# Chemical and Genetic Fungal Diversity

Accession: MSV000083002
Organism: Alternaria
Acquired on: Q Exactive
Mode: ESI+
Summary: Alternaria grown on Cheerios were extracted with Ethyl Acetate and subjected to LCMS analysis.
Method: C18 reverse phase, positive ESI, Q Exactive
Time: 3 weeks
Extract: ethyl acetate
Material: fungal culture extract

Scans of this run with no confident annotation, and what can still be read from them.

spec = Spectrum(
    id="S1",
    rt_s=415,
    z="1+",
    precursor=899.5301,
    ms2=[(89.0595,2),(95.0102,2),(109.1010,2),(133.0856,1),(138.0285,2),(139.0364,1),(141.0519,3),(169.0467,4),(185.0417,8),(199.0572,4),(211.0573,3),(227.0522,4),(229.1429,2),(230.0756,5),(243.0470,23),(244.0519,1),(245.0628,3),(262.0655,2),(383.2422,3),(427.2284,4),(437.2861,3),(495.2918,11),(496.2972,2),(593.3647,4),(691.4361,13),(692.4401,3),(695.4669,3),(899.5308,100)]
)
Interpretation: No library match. No formula scored well. Fragments with one fitting formula: 133.0856 C6H13O3+, 109.1010 C8H13+, 89.0595 C4H9O2+.

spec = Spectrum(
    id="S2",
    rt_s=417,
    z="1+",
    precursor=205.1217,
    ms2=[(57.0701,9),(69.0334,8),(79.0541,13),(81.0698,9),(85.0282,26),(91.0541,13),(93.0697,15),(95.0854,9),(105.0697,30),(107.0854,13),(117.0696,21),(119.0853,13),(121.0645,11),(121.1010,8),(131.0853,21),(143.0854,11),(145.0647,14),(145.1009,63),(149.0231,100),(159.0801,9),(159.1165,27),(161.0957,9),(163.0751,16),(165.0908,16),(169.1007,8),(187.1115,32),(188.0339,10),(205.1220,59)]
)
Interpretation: Composition C13H17O2+; not identified further.
Peak assignments: 57.0701 C4H9+ | 69.0334 C4H5O+ | 79.0541 C6H7+ | 81.0698 C6H9+ | 85.0282 C4H5O2+ | 91.0541 C7H7+ | 93.0697 C7H9+ | 95.0854 C7H11+ | 105.0697 C8H9+ | 107.0854 C8H11+ | 117.0696 C9H9+ | 119.0853 C9H11+ | 121.0645 C8H9O+ | 131.0853 C10H11+ | 143.0854 C11H11+ | 145.0647 C10H9O+ | 145.1009 C11H13+ | 159.0801 C11H11O+ | 159.1165 C12H15+ | 161.0957 C11H13O+ | 163.0751 C10H11O2+ | 165.0908 C10H13O2+ | 169.1007 C13H13+ | 187.1115 C13H15O+ | 205.1220 C13H17O2+ (precursor)

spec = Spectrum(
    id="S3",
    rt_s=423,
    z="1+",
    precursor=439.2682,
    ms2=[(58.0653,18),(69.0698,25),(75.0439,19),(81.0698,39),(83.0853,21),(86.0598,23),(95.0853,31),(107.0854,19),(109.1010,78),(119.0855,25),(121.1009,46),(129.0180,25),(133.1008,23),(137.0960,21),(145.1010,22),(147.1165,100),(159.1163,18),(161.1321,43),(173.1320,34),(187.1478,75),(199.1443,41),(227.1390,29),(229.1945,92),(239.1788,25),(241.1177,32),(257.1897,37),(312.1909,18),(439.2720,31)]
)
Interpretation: C24H39O7+; most likely C24H38O7 as [M+H]+. No structure assigned.
Peak assignments: 69.0698 C5H9+ | 75.0439 C3H7O2+ | 81.0698 C6H9+ | 83.0853 C6H11+ | 95.0853 C7H11+ | 107.0854 C8H11+ | 109.1010 C8H13+ | 119.0855 C9H11+ | 129.0180 C5H5O4+ | 133.1008 C10H13+ | 137.0960 C9H13O+ | 145.1010 C11H13+ | 147.1165 C11H15+ | 159.1163 C12H15+ | 161.1321 C12H17+ | 173.1320 C13H17+ | 187.1478 C14H19+ | 229.1945 C17H25+ | 239.1788 C18H23+ | 257.1897 C18H25O+ | 439.2720 C24H39O7+ (precursor)
